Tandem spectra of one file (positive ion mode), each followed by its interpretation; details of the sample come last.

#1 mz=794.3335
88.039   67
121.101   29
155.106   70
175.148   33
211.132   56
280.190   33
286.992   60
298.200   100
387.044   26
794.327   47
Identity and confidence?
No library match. No confident formula. By mass alone: 155.106 C9H15O2+, 121.101 C9H13+, 88.039 C3H6NO2+. Retention 485 s.

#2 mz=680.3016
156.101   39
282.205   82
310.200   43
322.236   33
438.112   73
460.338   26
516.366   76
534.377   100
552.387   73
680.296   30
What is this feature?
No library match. No confident formula. By mass alone: 156.101 C8H14NO2+. Retention 486 s.

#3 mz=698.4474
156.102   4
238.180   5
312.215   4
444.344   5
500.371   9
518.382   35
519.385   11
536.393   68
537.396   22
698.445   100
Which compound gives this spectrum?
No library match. No confident formula. Losses from the precursor: C6H10O5 to 536.393, C6H12O6 to 518.382. By mass alone: 156.102 C8H14NO2+. Retention 486 s.

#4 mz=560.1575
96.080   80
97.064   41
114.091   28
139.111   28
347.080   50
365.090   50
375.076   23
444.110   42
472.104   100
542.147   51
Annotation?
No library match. Tentative formulas, best first: C27H30NO10S+ 0.41; C18H35KNO16+ 0.21. By mass alone: 139.111 C9H15O+, 114.091 C6H12NO+, 97.064 C6H9O+, 96.080 C6H10N+. Retention 496 s.

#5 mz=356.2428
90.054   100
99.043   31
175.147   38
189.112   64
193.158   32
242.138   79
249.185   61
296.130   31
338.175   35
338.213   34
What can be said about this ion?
Ion formula probably C19H34NO5+. A better scan would help confirm this. (p = 0.79). Retention 496 s.
Assigned peaks: 90.054 C3H8NO2+ | 99.043 C5H7O2+ | 175.147 C13H19+ | 189.112 C9H17O4+ | 193.158 C13H21O+ | 242.138 C12H20NO4+

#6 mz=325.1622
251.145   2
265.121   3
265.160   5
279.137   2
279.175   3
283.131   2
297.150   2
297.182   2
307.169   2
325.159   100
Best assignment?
Ion formula probably C15H26NaO6+. A better scan would help confirm this. Retention 505 s.

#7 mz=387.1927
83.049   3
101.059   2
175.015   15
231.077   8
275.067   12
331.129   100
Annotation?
Ion formula probably C21H32KO4+. Another ion of the same compound would help confirm this. (p = 0.72). Retention 506 s.
Assigned peaks: 175.015 C8H8KO2+ | 231.077 C12H16KO2+ | 275.067 C13H16KO4+ | 331.129 C17H24KO4+ (C4H8 lost)

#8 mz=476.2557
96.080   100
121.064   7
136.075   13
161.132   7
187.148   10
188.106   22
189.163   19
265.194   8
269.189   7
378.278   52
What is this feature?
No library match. Tentative formulas, best first: C26H39NO5P+ 0.30. Losses from the precursor: H3PO4 to 378.278. By mass alone: 161.132 C12H17+, 136.075 C8H10NO+, 121.064 C8H9O+, 96.080 C6H10N+. Retention 507 s.

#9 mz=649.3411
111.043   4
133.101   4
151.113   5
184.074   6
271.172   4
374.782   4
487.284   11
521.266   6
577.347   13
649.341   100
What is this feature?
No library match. No confident formula. By mass alone: 133.101 C10H13+, 111.043 C6H7O2+. Retention 514 s.

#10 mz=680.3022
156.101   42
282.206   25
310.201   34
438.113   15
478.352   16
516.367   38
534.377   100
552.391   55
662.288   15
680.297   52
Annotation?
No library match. No confident formula. Losses from the precursor: H2O to 662.288. By mass alone: 156.101 C8H14NO2+. Retention 515 s.

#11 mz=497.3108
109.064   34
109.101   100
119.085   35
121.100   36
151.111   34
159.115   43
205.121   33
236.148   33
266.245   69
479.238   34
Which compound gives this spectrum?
Ion formula probably C27H45O8+. (p = 0.65). Retention 517 s.
Assigned peaks: 109.064 C7H9O+ | 109.101 C8H13+ | 119.085 C9H11+ | 121.100 C9H13+ | 151.111 C10H15O+ | 159.115 C12H15+ | 205.121 C13H17O2+

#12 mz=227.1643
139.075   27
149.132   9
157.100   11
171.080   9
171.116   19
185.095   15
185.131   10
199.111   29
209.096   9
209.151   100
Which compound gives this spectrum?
Ion formula probably C13H23O3+. A better scan would help confirm this. Retention 519 s.

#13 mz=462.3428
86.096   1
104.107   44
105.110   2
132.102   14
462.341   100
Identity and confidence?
Tentatively LDGCC 14:0, CCCCCCCCCCCCCC(=O)OCC(O)COC(OCC[N+](C)(C)C)C(=O)[O-] or a related isomer (C24H47NO7, [M+H]+). (p = 0.63). Retention 520 s.
Assigned peaks: 104.107 C5H14NO+ | 132.102 C6H14NO2+ | 462.341 precursor
Chance of each structure for C24H47NO7 [M+H]+: LDGCC 14:0, CCCCCCCCCCCCCC(=O)OCC(O)COC(OCC[N+](C)(C)C)C(=O)[O-] 63% | not listed 37%

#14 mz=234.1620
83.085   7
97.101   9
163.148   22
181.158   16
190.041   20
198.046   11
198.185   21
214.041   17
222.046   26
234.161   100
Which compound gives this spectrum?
Ion formula probably C12H25ClNO+. Retention 522 s.

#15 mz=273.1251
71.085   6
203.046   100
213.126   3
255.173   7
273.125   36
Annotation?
Ion formula probably C15H22KO2+. Another ion of the same compound would help confirm this. (p = 0.78). Retention 527 s.
Assigned peaks: 71.085 C5H11+ | 203.046 C10H12KO2+ (C5H10 lost) | 273.125 precursor

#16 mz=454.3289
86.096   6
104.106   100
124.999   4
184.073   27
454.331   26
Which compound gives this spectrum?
Likely the lipid LPC O-14:0 (C22H48NO6P, [M+H]+). (p = 0.80). Retention 528 s.
Assigned peaks: 86.096 C5H12N+ | 104.106 C5H14NO+ | 124.999 C2H6O4P+ | 184.073 C5H15NO4P+ | 454.331 precursor

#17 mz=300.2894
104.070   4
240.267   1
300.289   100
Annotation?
Ion formula C18H38NO2+; adduct and structure open. A better scan would help confirm this. (p = 0.98). Retention 529 s.
Assigned peaks: 104.070 C4H10NO2+ | 240.267 C16H34N+ (C2H4O2 lost) | 300.289 precursor
Chance of each structure: carboxymethyl-dimethyl-tetradecylazanium, CCCCCCCCCCCCCC[N+](C)(C)CC(=O)O as [M]+ 10% | tetradecyl 4-aminobutanoate, CCCCCCCCCCCCCCOC(=O)CCCN as [M+H]+ 4% | not listed 86%

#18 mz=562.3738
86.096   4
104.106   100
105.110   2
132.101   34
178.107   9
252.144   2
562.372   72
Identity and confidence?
Tentatively LDGCC 22:6, CCC=CCC=CCC=CCC=CCC=CCC=CCCC(=O)OCC(O)COC(OCC[N+](C)(C)C)C(=O)[O-] or a related isomer (C32H51NO7, [M+H]+). (p = 0.66). Retention 532 s.
Assigned peaks: 104.106 C5H14NO+ | 132.101 C6H14NO2+ | 178.107 C7H16NO4+ | 562.372 precursor
Chance of each structure for C32H51NO7 [M+H]+: LDGCC 22:6, CCC=CCC=CCC=CCC=CCC=CCC=CCCC(=O)OCC(O)COC(OCC[N+](C)(C)C)C(=O)[O-] 66% | CCC=CCC=CCC=CCC=CCC=CCC=CCCC(=O)OC(CO)COC(OCC[N+](C)(C)C)C(=O)[O-] (in silico) 3% | not listed 31%

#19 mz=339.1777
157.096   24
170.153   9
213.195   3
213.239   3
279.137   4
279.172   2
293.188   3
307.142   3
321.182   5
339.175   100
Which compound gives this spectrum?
Ion formula C16H28NaO6+; adduct and structure open. Another ion of the same compound would help confirm this. Retention 533 s.

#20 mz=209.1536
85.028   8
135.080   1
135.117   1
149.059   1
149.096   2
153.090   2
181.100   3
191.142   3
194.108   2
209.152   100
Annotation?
Likely formula C13H20O2 ([M+H]+, ion C13H21O2+). (p = 0.83). Retention 533 s.
Assigned peaks: 85.028 C4H5O2+ | 135.080 C9H11O+ (C4H10O lost) | 135.117 C10H15+ (C3H6O2 lost) | 149.096 C10H13O+ (C3H8O lost) | 153.090 C9H13O2+ (C4H8 lost) | 191.142 C13H19O+ (H2O lost) | 209.152 precursor

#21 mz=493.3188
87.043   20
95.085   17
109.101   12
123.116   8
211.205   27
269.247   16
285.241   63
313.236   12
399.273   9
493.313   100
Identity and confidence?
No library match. Tentative formulas, best first: C23H43F2N4O5+ 0.77; C25H49O7S+ 0.19. If right, neutral C23H42F2N4O5, [M+H]+. Assuming C23H43F2N4O5+: main product ions: 313.236 C18H33O4+, 285.241 C17H33O3+, 269.247 C17H33O2+, 211.205 C14H27O+, 123.116 C9H15+, 109.101 C8H13+, 95.085 C7H11+, 87.043 C4H7O2+. Retention 536 s.

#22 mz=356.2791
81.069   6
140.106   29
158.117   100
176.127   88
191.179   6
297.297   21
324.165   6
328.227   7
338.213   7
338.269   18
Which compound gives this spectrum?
Ion formula C20H38NO4+; adduct and structure open. A better scan would help confirm this. (p = 0.98). Retention 536 s.
Assigned peaks: 81.069 C6H9+ | 140.106 C8H14NO+ | 158.117 C8H16NO2+ | 176.127 C8H18NO3+ | 191.179 C14H23+

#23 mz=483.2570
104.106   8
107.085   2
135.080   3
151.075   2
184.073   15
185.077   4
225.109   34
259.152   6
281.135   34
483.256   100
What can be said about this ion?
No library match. No confident formula. By mass alone: 107.085 C8H11+, 104.106 C5H14NO+. Possible markers: 104.106 (choline). Retention 541 s.

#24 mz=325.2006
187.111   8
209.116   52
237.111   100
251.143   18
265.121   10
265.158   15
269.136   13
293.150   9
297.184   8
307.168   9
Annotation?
Ion formula probably C18H29O5+. A better scan would help confirm this. (p = 0.75). Retention 547 s.
Assigned peaks: 209.116 C12H17O3+ | 237.111 C13H17O4+ (C5H12O lost)
Chance of each structure for C18H28O5 [M+H]+: CC(=O)OCC12C(OC(C)=O)CCC(C)(C)C1CCCC21CO1 9% | Hymeglusin, CC(=CC(=O)O)C=C(C)CC(C)CCCCC1OC(=O)C1CO 5% | not listed 86%

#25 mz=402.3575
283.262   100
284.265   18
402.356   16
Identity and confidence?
[M]+ of C23H48NO4; probably 2-hexadecanoyloxyethyl-bis(2-hydroxyethyl)-methylazanium, CCCCCCCCCCCCCCCC(=O)OCC[N+](C)(CCO)CCO or a near isomer. (p = 0.70). Retention 548 s.
Assigned peaks: 283.262 C18H35O2+ | 402.356 precursor
Chance of each structure: 2-hexadecanoyloxyethyl-bis(2-hydroxyethyl)-methylazanium, CCCCCCCCCCCCCCCC(=O)OCC[N+](C)(CCO)CCO as [M]+ 70% | 2-[2-[2-(methylamino)ethoxy]ethoxy]ethyl hexadecanoate, CCCCCCCCCCCCCCCC(=O)OCCOCCOCCNC as [M+H]+ 5% | not listed 25%

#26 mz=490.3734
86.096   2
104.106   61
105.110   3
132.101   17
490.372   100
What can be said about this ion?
[M+H]+ of C26H51NO7; probably LDGCC 16:0, CCCCCCCCCCCCCCCC(=O)OCC(O)COC(OCC[N+](C)(C)C)C(=O)[O-] or a near isomer. (p = 0.84). Retention 551 s.
Assigned peaks: 104.106 C5H14NO+ | 132.101 C6H14NO2+ | 490.372 precursor
Chance of each structure for C26H51NO7 [M+H]+: LDGCC 16:0, CCCCCCCCCCCCCCCC(=O)OCC(O)COC(OCC[N+](C)(C)C)C(=O)[O-] 84% | not listed 16%

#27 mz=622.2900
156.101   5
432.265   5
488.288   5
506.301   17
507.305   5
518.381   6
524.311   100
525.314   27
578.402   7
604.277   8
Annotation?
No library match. No confident formula. Losses from the precursor: H3PO4 to 524.311. By mass alone: 156.101 C8H14NO2+. Retention 556 s.

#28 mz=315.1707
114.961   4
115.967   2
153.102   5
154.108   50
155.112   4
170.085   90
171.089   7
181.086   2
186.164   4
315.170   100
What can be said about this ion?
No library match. No confident formula. By mass alone: 154.108 C6H12N5+, 153.102 C8H13N2O+. Retention 557 s.

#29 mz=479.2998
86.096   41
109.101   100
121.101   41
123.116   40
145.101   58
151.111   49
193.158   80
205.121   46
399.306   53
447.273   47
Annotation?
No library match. No confident formula. By mass alone: 151.111 C10H15O+, 123.116 C9H15+, 121.101 C9H13+, 109.101 C8H13+, 86.096 C5H12N+. Possible markers: 86.096 (leucine or isoleucine immonium). Retention 562 s.

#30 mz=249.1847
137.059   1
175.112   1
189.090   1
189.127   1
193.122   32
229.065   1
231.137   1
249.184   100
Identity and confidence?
Likely 3',5'-Bis(tert-butyl)-4'-hydroxyacetophenone, CC(=O)c1cc(C(C)(C)C)c(O)c(C(C)(C)C)c1 (C16H24O2, [M+H]+). (p = 0.84). Retention 564 s.
Assigned peaks: 137.059 C8H9O2+ | 193.122 C12H17O2+ (C4H8 lost) | 249.184 precursor
Chance of each structure for C16H24O2 [M+H]+: 3',5'-Bis(tert-butyl)-4'-hydroxyacetophenone, CC(=O)c1cc(C(C)(C)C)c(O)c(C(C)(C)C)c1 84% | 1-(3,5-dibutyl-4-hydroxyphenyl)ethanone, CCCCc1cc(C(C)=O)cc(CCCC)c1O 4% | not listed 12%

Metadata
Source given for the study: environmental samples
Acquired on: LTQ Orbitrap Elite
Material: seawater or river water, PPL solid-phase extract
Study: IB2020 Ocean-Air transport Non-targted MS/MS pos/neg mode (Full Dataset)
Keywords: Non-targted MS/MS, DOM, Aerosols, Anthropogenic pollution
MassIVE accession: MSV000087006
